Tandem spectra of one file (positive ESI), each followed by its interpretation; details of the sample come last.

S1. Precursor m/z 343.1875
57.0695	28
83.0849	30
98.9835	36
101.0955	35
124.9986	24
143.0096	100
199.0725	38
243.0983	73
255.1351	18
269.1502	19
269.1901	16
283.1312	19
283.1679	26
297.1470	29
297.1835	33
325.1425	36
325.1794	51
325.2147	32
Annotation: Tentatively bis(2-butoxyethyl) 2-hydroxyethyl phosphate, CCCCOCCOP(=O)(OCCO)OCCOCCCC (C14H31O7P, [M+H]+). It comes off at 437 s.
Structure candidates for C14H31O7P [M+H]+, most likely first: bis(2-butoxyethyl) 2-hydroxyethyl phosphate, CCCCOCCOP(=O)(OCCO)OCCOCCCC 0.59; something else 0.41
Peaks: 269.1502 C11H26O5P+ (C3H6O2 lost); 255.1351 C10H24O5P+ (C4H8O2 lost); 243.0983 C8H20O6P+ (C6H12O lost); 199.0725 C6H16O5P+ (C8H16O2 lost); 143.0096 C2H8O5P+; 124.9986 C2H6O4P+; 101.0955 C6H13O+; 98.9835 H4O4P+; 83.0849 C6H11+; 57.0695 C4H9+

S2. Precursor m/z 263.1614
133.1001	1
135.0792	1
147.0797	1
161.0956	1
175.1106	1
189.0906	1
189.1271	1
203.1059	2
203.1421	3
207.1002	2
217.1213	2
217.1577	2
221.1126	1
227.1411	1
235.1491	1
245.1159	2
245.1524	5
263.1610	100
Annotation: Tentative composition C14H24NaO3+. Another ion of the same compound would help confirm this. It comes off at 439 s.

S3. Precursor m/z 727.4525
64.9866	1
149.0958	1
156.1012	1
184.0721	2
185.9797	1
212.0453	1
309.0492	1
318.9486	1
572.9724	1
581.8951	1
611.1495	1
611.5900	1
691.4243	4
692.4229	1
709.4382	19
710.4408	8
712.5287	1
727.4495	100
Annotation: Likely formula C41H62N2O9 ([M+H]+, ion C41H63N2O9+). It comes off at 440 s.
Peaks: 727.4495 C41H63N2O9+ (precursor); 709.4382 C41H61N2O8+ (H2O lost); 184.0721 C9H12O4+•; 156.1012 C8H14NO2+

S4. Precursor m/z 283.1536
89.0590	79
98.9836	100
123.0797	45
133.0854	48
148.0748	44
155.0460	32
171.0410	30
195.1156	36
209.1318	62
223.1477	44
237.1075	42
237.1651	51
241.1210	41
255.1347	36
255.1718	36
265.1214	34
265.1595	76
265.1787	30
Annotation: Tentative composition C15H23O5+. It comes off at 444 s.

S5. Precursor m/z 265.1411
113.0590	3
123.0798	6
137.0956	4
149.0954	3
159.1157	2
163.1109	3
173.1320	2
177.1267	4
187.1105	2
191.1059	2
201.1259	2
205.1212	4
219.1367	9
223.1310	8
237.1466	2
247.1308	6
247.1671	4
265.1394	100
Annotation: Precursor loses H2O to 247.1308, CO to 237.1466, C2H2O to 223.1310. Fragments with one fitting formula: 173.1320 C13H17+, 163.1109 C11H15O+, 159.1157 C12H15+, 149.0954 C10H13O+, 137.0956 C9H13O+, 123.0798 C8H11O+, 113.0590 C6H9O2+. No formula scored well. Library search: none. It comes off at 444 s.

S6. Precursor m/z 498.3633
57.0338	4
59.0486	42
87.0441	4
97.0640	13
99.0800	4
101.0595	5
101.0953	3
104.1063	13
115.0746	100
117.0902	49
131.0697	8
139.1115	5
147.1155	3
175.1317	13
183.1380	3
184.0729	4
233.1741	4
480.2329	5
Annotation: Likely formula C24H48O9 ([M+NH4]+, ion C24H52NO9+). Likely class: Organooxygen compounds. It comes off at 444 s.
Peaks: 233.1741 C12H25O4+; 175.1317 C9H19O3+; 139.1115 C9H15O+; 131.0697 C6H11O3+; 117.0902 C6H13O2+; 115.0746 C6H11O2+; 101.0595 C5H9O2+; 97.0640 C6H9O+; 87.0441 C4H7O2+; 59.0486 C3H7O+

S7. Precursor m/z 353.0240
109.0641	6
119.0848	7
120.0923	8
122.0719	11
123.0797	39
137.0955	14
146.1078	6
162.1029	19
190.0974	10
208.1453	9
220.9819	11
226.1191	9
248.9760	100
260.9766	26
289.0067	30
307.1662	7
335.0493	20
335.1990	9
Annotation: Precursor loses CH2O2 + H2O to 289.0067, C5H8O4 to 220.9819. Fragments with one fitting formula: 137.0955 C9H13O+, 123.0797 C8H11O+, 119.0848 C9H11+, 109.0641 C7H9O+. Formula candidates: C13H14BrN4O3+ (score 0.18, explains 72%). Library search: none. It comes off at 446 s.

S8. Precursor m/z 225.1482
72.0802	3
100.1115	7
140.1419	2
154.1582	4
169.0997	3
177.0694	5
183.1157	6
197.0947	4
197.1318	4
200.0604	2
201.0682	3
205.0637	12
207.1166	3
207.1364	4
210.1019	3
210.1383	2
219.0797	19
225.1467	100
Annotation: The ion is C13H21O3+. A better scan would help confirm this. It comes off at 446 s.

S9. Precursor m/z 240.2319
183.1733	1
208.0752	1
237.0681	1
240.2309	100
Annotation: Tentative composition C15H30NO+. It comes off at 449 s.

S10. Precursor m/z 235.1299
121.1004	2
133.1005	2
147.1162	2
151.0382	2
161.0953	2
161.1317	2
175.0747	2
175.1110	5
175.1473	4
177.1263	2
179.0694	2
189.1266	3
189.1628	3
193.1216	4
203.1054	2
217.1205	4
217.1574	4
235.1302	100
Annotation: Tentative composition C12H20NaO3+. A better scan would help confirm this. It comes off at 453 s.

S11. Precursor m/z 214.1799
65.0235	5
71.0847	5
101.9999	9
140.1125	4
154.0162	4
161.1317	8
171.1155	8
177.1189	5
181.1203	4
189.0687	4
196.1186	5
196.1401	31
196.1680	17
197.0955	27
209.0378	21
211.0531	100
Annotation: The ion is C12H24NO2+. A better scan would help confirm this. It comes off at 453 s.

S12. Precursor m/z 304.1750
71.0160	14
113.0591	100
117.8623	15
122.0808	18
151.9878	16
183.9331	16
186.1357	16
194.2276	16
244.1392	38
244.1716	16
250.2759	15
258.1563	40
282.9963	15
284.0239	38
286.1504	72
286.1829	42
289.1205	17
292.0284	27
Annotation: Tentative composition C14H26NO6+. A better scan would help confirm this. It comes off at 455 s.

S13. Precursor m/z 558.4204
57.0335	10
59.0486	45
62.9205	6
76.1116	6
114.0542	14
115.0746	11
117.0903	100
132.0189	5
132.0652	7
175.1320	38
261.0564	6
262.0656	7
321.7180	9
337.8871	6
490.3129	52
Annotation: Tentatively PPG (9), CC(O)COC(C)COC(C)COC(C)COC(C)COC(C)COC(C)COC(C)COC(C)CO or a related isomer (C27H56O10, [M+NH4]+). Likely class: Organooxygen compounds. It comes off at 465 s.
Structure candidates for C27H56O10 [M+NH4]+, most likely first: PPG (9), CC(O)COC(C)COC(C)COC(C)COC(C)COC(C)COC(C)COC(C)COC(C)CO 0.36; something else 0.64
Peaks: 175.1320 C9H19O3+; 117.0903 C6H13O2+; 115.0746 C6H11O2+; 59.0486 C3H7O+; 57.0335 C3H5O+

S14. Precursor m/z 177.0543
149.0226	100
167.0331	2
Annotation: The ion is C10H9O3+. It comes off at 466 s.
Structure candidates, most likely first: Monoethyl phthalate, CCOC(=O)c1ccccc1C(=O)O as [M+H-H2O]+ 0.28; 3,4-dihydro-2-benzoxepine-1,5-dione, O=C1CCOC(=O)c2ccccc21 as [M+H]+ 0.06; something else 0.66
Peaks: 149.0226 C8H5O3+ (C2H4 lost)

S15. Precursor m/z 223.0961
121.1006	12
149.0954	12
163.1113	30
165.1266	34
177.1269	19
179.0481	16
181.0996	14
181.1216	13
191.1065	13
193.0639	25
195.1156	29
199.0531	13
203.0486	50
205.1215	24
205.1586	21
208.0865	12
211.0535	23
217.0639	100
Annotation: The ion is C12H15O4+. A better scan would help confirm this. It comes off at 467 s.

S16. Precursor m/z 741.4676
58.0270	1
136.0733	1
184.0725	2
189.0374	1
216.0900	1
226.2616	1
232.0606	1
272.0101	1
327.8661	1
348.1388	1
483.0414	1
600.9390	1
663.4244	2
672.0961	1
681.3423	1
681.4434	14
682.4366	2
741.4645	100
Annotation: Tentative composition C45H66NaO7+. A better scan would help confirm this. It comes off at 469 s.
Peaks: 741.4645 C45H66NaO7+ (precursor); 681.4434 C43H62NaO5+ (C2H4O2 lost); 663.4244 C41H59O7+ (C4H7Na lost); 184.0725 C9H12O4+•

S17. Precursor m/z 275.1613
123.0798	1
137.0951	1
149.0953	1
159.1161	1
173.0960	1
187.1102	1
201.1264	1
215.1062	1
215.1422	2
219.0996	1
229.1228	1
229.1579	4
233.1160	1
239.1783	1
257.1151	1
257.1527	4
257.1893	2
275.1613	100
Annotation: The ion is C15H24NaO3+. Another ion of the same compound would help confirm this. It comes off at 470 s.

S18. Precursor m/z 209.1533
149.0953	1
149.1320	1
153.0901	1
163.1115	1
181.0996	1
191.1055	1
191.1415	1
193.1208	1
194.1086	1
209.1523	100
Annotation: Likely formula C13H20O2 ([M+H]+, ion C13H21O2+). It comes off at 475 s.
Peaks: 209.1523 C13H21O2+ (precursor); 193.1208 C12H17O2+ (CH4 lost); 191.1415 C13H19O+ (H2O lost); 163.1115 C11H15O+ (C2H6O lost); 153.0901 C9H13O2+ (C4H8 lost); 149.1320 C11H17+ (C2H4O2 lost); 149.0953 C10H13O+ (C3H8O lost)

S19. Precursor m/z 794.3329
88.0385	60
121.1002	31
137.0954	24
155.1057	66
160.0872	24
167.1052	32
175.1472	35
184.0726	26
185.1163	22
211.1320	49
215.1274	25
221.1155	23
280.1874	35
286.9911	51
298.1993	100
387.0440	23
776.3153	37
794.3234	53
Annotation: Fragments with one fitting formula: 155.1057 C9H15O2+, 137.0954 C9H13O+, 121.1002 C9H13+, 88.0385 C3H6NO2+. No formula scored well. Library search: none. It comes off at 477 s.

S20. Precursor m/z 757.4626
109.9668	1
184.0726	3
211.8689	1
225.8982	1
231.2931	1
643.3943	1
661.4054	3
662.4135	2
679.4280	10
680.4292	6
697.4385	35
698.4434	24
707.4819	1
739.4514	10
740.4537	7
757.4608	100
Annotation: Tentative composition C42H65N2O10+. A better scan would help confirm this. It comes off at 482 s.
Peaks: 757.4608 C42H65N2O10+ (precursor); 739.4514 C42H63N2O9+ (H2O lost); 697.4385 C40H61N2O8+ (C2H4O2 lost); 679.4280 C40H59N2O7+ (C2H6O3 lost); 661.4054 C41H57O7+ (CH8N2O3 lost)

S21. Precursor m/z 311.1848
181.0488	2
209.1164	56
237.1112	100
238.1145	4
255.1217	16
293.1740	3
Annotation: Likely formula C17H26O5 ([M+H]+, ion C17H27O5+). It comes off at 483 s.
Peaks: 255.1217 C13H19O5+ (C4H8 lost); 237.1112 C13H17O4+ (C4H10O lost); 209.1164 C12H17O3+ (C5H10O2 lost)

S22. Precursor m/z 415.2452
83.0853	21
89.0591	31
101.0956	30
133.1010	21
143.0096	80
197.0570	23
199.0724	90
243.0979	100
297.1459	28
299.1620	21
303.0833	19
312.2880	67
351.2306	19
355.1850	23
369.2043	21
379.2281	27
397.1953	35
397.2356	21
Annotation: Likely formula C18H39O8P ([M+H]+, ion C18H40O8P+). Likely class: Organic phosphoric acids and derivatives. It comes off at 484 s.
Structure candidates for C18H39O8P [M+H]+, most likely first: bis(2-butoxyethyl) 2-(3-hydroxybutoxy)ethyl phosphate, CCCCOCCOP(=O)(OCCOCCCC)OCCOCCC(C)O 0.24; bis(2-butoxyethyl) 2-(4-hydroxybutoxy)ethyl phosphate, CCCCOCCOP(=O)(OCCOCCCC)OCCOCCCCO 0.10; bis(2-butoxyethyl) 2-(2-hydroxybutoxy)ethyl phosphate, CCCCOCCOP(=O)(OCCOCCCC)OCCOCC(O)CC (in silico) 0.05; something else 0.61
Peaks: 243.0979 C8H20O6P+ (C10H20O2 lost); 199.0724 C6H16O5P+; 197.0570 C6H14O5P+; 143.0096 C2H8O5P+; 133.1010 C10H13+; 101.0956 C6H13O+; 89.0591 C4H9O2+; 83.0853 C6H11+

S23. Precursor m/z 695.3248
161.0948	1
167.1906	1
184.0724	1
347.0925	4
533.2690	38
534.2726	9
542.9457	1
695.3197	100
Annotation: Tentative composition C33H52NaO14+. It comes off at 490 s.
Peaks: 695.3197 C33H52NaO14+ (precursor); 533.2690 C27H42NaO9+ (C6H10O5 lost); 347.0925 C12H20NaO10+

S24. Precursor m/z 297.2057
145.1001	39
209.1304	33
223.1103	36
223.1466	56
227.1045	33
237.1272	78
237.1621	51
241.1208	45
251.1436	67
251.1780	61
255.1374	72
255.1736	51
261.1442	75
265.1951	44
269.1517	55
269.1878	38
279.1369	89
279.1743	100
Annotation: Tentative composition C17H29O4+. The call may need more than this one scan. It comes off at 493 s.

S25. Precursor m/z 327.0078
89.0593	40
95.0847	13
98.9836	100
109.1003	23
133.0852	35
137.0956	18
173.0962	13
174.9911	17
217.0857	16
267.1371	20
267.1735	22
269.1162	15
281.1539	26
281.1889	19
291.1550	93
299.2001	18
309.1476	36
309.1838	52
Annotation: Tentative composition C9H19Cl3O4P+. It comes off at 493 s.

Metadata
Source given for the study: environmental samples
MS platform: LTQ Orbitrap Elite
Material: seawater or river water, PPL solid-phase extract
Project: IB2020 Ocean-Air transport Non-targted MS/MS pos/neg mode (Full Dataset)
